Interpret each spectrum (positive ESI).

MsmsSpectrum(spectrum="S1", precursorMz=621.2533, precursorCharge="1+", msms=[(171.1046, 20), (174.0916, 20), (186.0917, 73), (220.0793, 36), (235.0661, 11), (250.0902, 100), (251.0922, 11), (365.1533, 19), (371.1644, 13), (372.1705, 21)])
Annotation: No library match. No confident formula. Eluted at 20.5 min.

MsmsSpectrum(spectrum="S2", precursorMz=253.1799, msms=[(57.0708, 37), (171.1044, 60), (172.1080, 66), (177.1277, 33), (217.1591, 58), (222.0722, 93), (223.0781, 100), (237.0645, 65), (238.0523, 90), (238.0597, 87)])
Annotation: Peaks explained: 217.1591 C15H21O+, 177.1277 C12H17O+, 57.0708 C4H9+. Best ion formula, uncertain: C15H25O3+. Eluted at 20.5 min.

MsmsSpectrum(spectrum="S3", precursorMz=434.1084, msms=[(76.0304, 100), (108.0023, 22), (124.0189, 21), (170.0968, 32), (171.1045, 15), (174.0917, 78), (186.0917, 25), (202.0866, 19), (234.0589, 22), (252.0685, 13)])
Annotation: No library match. No confident formula. Eluted at 20.6 min.

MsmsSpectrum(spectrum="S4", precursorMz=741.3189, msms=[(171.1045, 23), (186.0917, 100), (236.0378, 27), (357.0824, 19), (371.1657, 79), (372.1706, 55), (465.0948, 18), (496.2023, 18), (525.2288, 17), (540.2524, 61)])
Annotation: Possibly a dimer of the ion at 371.1657. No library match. No confident formula. Eluted at 20.6 min.

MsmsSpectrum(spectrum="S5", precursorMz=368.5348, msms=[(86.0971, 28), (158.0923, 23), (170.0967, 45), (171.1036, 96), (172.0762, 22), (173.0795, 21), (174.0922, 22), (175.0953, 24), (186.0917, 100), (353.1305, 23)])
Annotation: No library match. No confident formula. By mass alone: 86.0971 C5H12N+. Possible markers: 86.0971 (leucine or isoleucine immonium). Eluted at 20.6 min.

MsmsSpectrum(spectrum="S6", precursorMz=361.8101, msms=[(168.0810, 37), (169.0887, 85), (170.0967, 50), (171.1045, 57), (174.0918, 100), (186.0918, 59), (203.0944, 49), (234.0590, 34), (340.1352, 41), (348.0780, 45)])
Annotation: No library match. No confident formula. Eluted at 20.6 min.

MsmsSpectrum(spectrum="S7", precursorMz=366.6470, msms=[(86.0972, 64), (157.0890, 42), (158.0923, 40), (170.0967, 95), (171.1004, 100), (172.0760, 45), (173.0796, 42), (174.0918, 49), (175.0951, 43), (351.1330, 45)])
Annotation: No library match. No confident formula. By mass alone: 86.0972 C5H12N+. Eluted at 20.6 min.

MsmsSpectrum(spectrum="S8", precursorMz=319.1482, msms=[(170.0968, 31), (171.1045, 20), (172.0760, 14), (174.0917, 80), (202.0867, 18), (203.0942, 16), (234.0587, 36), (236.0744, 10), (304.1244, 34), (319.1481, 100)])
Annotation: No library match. Tentative formulas, best first: C17H23N2O2S+, score 0.65. Top candidate: [M+H]+ of C17H22N2O2S. Assuming C17H23N2O2S+: main product ions: 236.0744 C12H14NO2S+, 234.0587 C12H12NO2S+, 202.0867 C12H12NO2+, 172.0760 C11H10NO+. Eluted at 20.6 min.

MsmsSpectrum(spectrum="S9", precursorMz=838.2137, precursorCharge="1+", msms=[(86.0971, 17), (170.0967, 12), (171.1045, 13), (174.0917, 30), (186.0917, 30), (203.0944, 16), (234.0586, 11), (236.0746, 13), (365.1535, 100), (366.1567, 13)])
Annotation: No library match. No confident formula. By mass alone: 86.0971 C5H12N+. Eluted at 20.5 min.

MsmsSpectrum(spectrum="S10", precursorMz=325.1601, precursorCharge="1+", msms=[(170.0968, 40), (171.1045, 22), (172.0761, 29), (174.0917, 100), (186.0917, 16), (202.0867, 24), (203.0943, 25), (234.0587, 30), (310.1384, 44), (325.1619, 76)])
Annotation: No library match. No confident formula. Eluted at 20.6 min.

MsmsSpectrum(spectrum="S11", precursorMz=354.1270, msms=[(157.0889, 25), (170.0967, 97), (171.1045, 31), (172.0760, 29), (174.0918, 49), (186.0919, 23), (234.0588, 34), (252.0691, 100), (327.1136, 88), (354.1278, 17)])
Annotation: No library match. No confident formula. Eluted at 20.6 min.

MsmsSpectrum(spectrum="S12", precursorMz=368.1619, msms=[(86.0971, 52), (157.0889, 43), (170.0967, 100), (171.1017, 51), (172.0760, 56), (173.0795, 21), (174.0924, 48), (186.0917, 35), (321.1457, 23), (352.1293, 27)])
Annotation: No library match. Tentative formulas, best first: C20H22N3O4+, score 0.10. By mass alone: 86.0971 C5H12N+. Possible markers: 86.0971 (leucine or isoleucine immonium). Eluted at 20.5 min.

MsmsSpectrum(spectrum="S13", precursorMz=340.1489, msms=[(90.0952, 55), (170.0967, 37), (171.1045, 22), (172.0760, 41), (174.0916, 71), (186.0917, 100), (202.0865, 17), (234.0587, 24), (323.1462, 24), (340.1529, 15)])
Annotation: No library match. No confident formula. Eluted at 20.6 min.

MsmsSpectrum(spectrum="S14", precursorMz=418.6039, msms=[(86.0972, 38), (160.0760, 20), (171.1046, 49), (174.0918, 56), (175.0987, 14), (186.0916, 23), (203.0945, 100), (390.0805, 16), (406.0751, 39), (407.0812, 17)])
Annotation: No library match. No confident formula. By mass alone: 86.0972 C5H12N+. Possible markers: 86.0972 (leucine or isoleucine immonium). Eluted at 20.6 min.

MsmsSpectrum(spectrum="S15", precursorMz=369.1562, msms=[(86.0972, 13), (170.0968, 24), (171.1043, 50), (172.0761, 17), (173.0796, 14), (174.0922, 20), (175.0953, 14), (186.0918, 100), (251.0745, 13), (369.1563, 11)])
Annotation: Peaks explained: 186.0918 C12H12NO+, 172.0761 C11H10NO+, 86.0972 C5H12N+. Likely formula C19H20N4O4 ([M+H]+, ion C19H21N4O4+). Eluted at 20.6 min.

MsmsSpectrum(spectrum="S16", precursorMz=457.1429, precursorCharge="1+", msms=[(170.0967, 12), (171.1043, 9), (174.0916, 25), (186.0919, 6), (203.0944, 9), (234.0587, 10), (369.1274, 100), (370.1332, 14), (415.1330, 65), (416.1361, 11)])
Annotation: Main product ions: 415.1330 C21H23N2O5S+, 369.1274 C20H21N2O3S+, 234.0587 C12H12NO2S+, 186.0919 C12H12NO+. Best ion formula, uncertain: C23H25N2O6S+. Eluted at 20.6 min.
Structure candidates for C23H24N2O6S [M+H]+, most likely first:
  0.15 CC(=O)NC(Cc1ccc(OS(=O)(=O)c2cccc3c(N(C)C)cccc23)cc1)C(=O)O
  0.85 none of these

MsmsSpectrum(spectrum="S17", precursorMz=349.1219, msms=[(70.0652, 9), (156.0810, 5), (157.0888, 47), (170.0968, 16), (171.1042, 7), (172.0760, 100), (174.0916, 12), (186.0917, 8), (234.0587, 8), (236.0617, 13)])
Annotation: Peaks explained: 186.0917 C12H12NO+, 172.0760 C11H10NO+, 70.0652 C4H8N+. [M+H]+ of C17H20N2O4S; a weak lead is CN(C)c1cccc2c(S(=O)(=O)N3CCCC3C(=O)O)cccc12 or something close to it. Eluted at 20.6 min.
Structure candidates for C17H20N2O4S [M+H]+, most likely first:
  0.34 CN(C)c1cccc2c(S(=O)(=O)N3CCCC3C(=O)O)cccc12
  0.66 none of these

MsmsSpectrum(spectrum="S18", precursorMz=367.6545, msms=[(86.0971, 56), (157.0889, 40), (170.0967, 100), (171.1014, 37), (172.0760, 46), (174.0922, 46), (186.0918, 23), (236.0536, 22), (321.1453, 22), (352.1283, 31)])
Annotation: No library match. No confident formula. By mass alone: 86.0971 C5H12N+. Eluted at 20.5 min.

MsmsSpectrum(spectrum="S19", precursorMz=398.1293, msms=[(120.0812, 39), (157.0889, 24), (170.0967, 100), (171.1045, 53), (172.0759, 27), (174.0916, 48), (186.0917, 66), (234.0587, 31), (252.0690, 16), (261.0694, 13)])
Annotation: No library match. No confident formula. By mass alone: 120.0812 C8H10N+. Possible markers: 120.0812 (phenylalanine immonium). Eluted at 20.5 min.

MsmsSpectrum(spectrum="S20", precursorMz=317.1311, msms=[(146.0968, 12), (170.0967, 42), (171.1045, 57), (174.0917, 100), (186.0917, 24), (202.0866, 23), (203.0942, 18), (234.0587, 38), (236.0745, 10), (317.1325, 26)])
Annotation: Peaks explained: 236.0745 C12H14NO2S+, 234.0587 C12H12NO2S+, 202.0866 C12H12NO2+, 186.0917 C12H12NO+, 146.0968 C10H12N+. Likely formula C17H20N2O2S ([M+H]+, ion C17H21N2O2S+). Class: Naphthalenes. Eluted at 20.6 min.

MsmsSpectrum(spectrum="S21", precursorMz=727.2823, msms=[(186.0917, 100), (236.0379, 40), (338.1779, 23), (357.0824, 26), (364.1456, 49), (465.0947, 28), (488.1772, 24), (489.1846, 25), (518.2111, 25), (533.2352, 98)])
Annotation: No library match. No confident formula. Eluted at 20.5 min.

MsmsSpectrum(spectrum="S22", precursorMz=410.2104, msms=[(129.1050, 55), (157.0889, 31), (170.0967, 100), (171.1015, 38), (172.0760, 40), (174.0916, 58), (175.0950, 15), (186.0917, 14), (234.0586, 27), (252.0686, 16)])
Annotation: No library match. No confident formula. Eluted at 20.5 min.

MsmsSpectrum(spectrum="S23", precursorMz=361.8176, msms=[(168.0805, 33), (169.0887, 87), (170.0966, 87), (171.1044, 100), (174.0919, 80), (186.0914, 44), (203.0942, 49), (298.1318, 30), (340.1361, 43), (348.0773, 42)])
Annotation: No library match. No confident formula. Eluted at 20.6 min.

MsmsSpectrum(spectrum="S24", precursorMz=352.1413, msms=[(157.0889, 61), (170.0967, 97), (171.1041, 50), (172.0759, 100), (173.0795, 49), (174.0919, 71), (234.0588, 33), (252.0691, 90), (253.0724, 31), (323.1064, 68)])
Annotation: Likely formula C17H22N2O4S ([M+H]+, ion C17H23N2O4S+). The selected precursor is its M+1 isotope peak. Eluted at 20.5 min.

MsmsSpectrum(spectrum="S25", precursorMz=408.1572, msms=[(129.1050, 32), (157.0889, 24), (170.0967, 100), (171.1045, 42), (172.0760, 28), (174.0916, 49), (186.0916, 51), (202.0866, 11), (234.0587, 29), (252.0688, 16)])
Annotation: Fragment formulas: 234.0587 C12H12NO2S+, 186.0916 C12H12NO+. Best ion formula, uncertain: C19H26N3O5S+. Eluted at 20.5 min.

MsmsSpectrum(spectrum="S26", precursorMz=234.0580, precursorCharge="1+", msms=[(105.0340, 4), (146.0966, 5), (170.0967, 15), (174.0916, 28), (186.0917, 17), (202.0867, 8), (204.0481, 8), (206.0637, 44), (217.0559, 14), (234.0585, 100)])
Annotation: Peaks explained: 206.0637 C11H12NOS+, 204.0481 C11H10NOS+, 202.0867 C12H12NO2+, 186.0917 C12H12NO+. Best ion formula, uncertain: C12H12NO2S+. May be an in-source fragment. Eluted at 20.6 min.

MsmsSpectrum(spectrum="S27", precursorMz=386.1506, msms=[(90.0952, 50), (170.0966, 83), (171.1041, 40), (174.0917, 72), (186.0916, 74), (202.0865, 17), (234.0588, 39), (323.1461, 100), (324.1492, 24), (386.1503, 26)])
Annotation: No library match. No confident formula. Eluted at 20.6 min.

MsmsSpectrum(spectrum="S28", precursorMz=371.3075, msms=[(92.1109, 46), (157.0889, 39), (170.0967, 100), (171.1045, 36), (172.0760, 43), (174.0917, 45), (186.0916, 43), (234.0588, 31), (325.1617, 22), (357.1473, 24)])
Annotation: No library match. No confident formula. Eluted at 20.5 min.

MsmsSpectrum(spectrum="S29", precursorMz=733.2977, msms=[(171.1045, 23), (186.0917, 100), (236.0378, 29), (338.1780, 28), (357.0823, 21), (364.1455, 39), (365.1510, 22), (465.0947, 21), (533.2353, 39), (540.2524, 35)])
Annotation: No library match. No confident formula. Eluted at 20.6 min.

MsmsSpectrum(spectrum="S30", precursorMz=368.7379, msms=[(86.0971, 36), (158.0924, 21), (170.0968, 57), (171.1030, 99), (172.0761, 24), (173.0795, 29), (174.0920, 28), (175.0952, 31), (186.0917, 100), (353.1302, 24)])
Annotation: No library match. No confident formula. By mass alone: 86.0971 C5H12N+. Possible markers: 86.0971 (leucine or isoleucine immonium). Eluted at 20.6 min.

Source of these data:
Source given for the study: environmental samples
This injection: method: amino acid targeted analysis; material: fracking fluid
Title: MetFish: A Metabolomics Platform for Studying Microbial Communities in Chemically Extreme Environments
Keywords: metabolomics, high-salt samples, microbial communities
